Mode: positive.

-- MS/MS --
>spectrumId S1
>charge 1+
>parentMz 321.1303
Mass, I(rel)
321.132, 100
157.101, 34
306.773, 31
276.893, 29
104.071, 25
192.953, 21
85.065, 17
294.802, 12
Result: Best ion formula, uncertain: C15H22NaO6+. A better scan would help confirm this. Retention time: 1.3 min.

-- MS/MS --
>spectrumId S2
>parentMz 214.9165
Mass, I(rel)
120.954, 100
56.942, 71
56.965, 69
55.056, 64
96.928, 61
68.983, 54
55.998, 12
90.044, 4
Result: Likely inorganic or metal-containing ion. Estimated probability 0.80. Retention time: 1.3 min.

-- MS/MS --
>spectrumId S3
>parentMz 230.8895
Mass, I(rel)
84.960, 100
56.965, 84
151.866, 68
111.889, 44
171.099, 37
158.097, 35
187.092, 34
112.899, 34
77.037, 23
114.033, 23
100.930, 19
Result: Likely inorganic or metal-containing ion. A better scan would help confirm this. Estimated probability 0.78. Retention time: 1.3 min.

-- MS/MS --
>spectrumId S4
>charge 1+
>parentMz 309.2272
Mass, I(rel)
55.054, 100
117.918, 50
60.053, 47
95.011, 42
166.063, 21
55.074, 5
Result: Ion formula C15H33O6+; adduct and structure open. A better scan would help confirm this. Retention time: 1.4 min.

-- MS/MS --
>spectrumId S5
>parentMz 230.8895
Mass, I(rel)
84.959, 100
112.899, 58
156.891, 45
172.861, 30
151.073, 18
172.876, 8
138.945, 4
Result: Likely inorganic or metal-containing ion. Estimated probability 0.80. Retention time: 1.3 min.

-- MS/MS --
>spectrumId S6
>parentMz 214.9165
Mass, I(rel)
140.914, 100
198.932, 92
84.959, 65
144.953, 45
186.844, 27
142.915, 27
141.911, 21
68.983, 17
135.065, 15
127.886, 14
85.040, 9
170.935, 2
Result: Likely inorganic or metal-containing ion. Estimated probability 0.80. Retention time: 1.3 min.

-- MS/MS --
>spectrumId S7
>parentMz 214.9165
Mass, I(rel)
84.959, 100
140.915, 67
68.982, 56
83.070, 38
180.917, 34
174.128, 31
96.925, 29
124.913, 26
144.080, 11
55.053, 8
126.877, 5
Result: Likely inorganic or metal-containing ion. Estimated probability 0.65. Retention time: 1.3 min.

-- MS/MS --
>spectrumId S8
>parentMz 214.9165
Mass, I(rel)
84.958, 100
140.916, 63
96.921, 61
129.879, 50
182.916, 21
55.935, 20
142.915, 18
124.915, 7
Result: Likely inorganic or metal-containing ion. Estimated probability 0.80. Retention time: 1.3 min.

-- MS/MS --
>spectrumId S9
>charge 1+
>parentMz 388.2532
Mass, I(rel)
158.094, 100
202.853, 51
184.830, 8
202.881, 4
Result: [M+NH4]+ of C16H34O9, probably Octaethylene glycol, OCCOCCOCCOCCOCCOCCOCCOCCO. Likely class: Organooxygen compounds. A better scan would help confirm this. Estimated probability 0.84. Retention time: 1.3 min.
Chance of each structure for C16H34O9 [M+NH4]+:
- Octaethylene glycol, OCCOCCOCCOCCOCCOCCOCCOCCO: 0.84
- other: 0.16

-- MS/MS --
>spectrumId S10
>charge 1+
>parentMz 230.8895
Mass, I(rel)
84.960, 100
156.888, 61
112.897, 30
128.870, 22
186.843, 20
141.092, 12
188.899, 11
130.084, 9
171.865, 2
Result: Likely inorganic or metal-containing ion. Estimated probability 0.80. Retention time: 1.3 min.

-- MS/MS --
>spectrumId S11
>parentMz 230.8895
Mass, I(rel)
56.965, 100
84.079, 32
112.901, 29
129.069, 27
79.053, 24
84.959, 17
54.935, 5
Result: Likely inorganic or metal-containing ion. A better scan would help confirm this. Estimated probability 0.78. Retention time: 1.4 min.

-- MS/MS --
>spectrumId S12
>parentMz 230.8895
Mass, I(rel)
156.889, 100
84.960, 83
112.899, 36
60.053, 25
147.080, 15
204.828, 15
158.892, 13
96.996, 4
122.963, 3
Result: Likely inorganic or metal-containing ion. A better scan would help confirm this. Estimated probability 0.78. Retention time: 1.4 min.

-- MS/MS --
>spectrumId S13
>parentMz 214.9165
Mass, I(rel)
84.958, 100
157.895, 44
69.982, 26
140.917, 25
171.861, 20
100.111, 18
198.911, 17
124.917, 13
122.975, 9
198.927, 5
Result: Likely inorganic or metal-containing ion. Estimated probability 0.65. Retention time: 1.3 min.

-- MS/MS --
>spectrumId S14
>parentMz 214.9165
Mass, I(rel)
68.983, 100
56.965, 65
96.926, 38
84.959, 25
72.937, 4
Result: Likely inorganic or metal-containing ion. Estimated probability 0.65. Retention time: 1.3 min.

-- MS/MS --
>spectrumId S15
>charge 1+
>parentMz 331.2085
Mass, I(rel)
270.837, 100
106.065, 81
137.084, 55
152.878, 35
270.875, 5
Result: Ion formula C15H32NaO6+; adduct and structure open. Another ion of the same compound would help confirm this. Some main peaks are unassigned, so the spectrum may be mixed. Retention time: 1.4 min.

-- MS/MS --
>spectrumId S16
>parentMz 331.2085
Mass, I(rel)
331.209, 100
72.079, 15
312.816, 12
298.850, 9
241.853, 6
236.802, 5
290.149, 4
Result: Ion formula C15H32NaO6+; adduct and structure open. Another ion of the same compound would help confirm this. Retention time: 1.3 min.

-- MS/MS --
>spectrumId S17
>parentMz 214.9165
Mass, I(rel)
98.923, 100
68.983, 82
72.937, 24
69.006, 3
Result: Likely inorganic or metal-containing ion. Estimated probability 0.65. Retention time: 1.4 min.

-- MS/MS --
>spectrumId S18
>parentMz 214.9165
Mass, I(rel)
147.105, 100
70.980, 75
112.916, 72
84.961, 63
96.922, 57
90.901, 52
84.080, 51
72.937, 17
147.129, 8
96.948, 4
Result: Likely inorganic or metal-containing ion. Estimated probability 0.65. Retention time: 1.4 min.

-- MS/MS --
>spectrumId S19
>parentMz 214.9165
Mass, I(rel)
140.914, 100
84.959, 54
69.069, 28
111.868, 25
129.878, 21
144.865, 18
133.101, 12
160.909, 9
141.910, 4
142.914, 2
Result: Likely inorganic or metal-containing ion. Estimated probability 0.80. Retention time: 1.3 min.

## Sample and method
MS platform: 6545 Q-TOF LC/MS
Study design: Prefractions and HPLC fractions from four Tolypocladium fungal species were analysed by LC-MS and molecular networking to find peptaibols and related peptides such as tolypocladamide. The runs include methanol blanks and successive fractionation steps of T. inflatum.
Run type: blank
Study: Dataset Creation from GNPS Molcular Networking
